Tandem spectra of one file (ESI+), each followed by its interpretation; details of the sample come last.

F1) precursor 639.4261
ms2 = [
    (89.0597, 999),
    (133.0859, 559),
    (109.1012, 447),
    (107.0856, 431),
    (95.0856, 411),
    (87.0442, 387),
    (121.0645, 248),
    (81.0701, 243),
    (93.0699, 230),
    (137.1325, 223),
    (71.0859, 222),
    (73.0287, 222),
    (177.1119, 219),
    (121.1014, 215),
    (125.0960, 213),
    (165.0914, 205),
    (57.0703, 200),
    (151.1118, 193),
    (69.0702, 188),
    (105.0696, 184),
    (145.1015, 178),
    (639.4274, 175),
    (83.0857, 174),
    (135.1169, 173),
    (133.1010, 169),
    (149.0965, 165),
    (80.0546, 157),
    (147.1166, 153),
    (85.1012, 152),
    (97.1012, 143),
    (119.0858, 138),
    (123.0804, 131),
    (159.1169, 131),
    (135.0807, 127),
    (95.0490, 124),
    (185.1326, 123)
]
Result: Fragments with one fitting formula: 133.0859 C6H13O3+, 109.1012 C8H13+, 89.0597 C4H9O2+. Possible markers: 133.0859 (polyethylene glycol unit), 89.0597 (polyethylene glycol unit). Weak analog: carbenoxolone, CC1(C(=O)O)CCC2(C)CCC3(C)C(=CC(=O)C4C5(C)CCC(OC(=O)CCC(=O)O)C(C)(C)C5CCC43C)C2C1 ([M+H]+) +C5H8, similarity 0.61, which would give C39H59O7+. Eluted at 278 s.

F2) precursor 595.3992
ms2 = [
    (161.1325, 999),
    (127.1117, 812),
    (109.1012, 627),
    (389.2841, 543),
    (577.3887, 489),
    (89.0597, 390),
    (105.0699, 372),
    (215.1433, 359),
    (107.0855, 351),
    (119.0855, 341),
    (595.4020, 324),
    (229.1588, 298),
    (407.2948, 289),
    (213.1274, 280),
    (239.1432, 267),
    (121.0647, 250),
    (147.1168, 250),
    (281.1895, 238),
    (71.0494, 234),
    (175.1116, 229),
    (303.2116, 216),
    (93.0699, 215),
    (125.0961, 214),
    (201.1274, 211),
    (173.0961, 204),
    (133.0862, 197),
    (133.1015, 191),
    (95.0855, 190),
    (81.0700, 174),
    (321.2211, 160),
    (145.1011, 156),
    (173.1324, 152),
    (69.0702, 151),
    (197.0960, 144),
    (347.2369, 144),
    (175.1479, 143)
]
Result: Precursor loses H2O to 577.3887. Fragments with one fitting formula: 161.1325 C12H17+, 127.1117 C8H15O+, 109.1012 C8H13+. Eluted at 280 s.

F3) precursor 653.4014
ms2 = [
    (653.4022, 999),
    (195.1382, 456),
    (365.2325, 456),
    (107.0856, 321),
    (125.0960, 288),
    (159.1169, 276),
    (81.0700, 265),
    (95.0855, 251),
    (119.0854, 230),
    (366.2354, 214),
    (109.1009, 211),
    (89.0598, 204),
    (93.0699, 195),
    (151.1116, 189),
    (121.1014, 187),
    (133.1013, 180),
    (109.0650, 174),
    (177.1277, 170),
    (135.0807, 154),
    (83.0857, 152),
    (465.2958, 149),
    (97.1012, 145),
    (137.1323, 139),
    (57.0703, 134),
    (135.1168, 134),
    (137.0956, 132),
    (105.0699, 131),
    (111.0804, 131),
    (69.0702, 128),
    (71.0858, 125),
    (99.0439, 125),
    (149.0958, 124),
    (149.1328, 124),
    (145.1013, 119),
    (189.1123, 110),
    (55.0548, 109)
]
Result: Fragments with one fitting formula: 159.1169 C12H15+, 125.0960 C8H13O+, 107.0856 C8H11+. Formula candidates: C34H57N2O10+ (score 0.14, explains 100%). Eluted at 280 s.

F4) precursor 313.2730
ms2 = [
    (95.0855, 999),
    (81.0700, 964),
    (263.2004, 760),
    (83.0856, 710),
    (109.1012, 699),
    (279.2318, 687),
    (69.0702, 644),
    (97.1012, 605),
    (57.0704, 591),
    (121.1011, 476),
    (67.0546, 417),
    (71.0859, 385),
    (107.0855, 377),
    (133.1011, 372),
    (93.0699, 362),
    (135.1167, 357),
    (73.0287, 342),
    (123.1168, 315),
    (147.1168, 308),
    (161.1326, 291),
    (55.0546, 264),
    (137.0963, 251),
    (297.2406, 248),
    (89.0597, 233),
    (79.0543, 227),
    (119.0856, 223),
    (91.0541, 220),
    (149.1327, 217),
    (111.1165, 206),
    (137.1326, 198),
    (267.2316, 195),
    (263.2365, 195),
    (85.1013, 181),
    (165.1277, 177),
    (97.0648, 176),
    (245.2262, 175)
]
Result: Precursor loses C2H6O to 267.2316. C19H37O3+; most likely C19H36O3 as [M+H]+. No structure assigned. (p = 0.74). Eluted at 281 s.

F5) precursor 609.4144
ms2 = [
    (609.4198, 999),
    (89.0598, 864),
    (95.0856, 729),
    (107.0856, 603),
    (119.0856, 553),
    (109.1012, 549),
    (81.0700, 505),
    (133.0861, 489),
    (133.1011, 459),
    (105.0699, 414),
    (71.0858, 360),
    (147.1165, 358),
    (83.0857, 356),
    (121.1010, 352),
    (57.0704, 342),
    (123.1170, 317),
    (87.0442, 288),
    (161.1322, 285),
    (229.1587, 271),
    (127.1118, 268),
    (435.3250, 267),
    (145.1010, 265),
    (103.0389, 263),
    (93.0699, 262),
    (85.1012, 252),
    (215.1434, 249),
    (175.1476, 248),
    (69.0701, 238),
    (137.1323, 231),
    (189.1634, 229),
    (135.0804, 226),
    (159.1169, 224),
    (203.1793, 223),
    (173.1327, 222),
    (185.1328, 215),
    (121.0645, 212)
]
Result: Fragments with one fitting formula: 107.0856 C8H11+, 95.0856 C7H11+, 89.0598 C4H9O2+. Possible markers: 89.0598 (polyethylene glycol unit). Eluted at 290 s.

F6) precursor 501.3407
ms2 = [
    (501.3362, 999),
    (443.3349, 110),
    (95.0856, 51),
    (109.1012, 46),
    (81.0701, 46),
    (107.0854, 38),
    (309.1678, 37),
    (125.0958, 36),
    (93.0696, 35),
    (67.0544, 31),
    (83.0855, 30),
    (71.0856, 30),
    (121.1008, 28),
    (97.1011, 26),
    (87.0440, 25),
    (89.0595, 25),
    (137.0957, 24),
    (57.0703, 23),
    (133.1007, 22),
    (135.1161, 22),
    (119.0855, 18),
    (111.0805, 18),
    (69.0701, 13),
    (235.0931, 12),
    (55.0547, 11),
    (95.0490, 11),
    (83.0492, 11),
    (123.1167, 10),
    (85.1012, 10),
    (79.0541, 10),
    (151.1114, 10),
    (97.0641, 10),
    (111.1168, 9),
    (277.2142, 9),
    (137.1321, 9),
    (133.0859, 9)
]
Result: Fragments with one fitting formula: 109.1012 C8H13+, 95.0856 C7H11+, 81.0701 C6H9+. Formula candidates: C27H49O8+ (score 0.45, explains 95%). Eluted at 304 s.

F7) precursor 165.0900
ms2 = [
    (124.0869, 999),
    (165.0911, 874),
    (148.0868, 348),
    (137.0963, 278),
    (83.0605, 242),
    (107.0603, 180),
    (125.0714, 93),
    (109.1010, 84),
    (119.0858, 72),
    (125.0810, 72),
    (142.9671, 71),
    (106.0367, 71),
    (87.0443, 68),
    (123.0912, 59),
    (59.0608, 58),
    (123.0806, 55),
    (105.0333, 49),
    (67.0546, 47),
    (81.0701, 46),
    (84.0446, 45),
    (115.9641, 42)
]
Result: Precursor loses CO to 137.0963. The ion is C10H13O2+. Eluted at 310 s.

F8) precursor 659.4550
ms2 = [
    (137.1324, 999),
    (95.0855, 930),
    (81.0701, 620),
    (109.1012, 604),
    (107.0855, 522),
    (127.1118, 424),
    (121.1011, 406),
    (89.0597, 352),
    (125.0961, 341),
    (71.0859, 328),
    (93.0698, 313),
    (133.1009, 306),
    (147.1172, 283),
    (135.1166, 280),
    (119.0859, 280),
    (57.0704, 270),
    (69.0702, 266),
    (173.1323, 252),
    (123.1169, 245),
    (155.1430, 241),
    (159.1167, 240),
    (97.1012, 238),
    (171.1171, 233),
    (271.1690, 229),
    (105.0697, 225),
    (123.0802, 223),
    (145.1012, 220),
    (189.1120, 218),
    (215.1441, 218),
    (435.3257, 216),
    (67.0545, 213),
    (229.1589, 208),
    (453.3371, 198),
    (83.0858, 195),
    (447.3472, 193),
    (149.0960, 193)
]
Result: Fragments with one fitting formula: 137.1324 C10H17+, 95.0855 C7H11+, 81.0701 C6H9+. Eluted at 311 s.

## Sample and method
Source given for the study: environmental samples
MS platform: Q Exactive
Preparation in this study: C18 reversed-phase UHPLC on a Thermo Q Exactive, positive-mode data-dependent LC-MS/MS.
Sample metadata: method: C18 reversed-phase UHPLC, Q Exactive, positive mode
Data set: EMP 500 Metabolomics
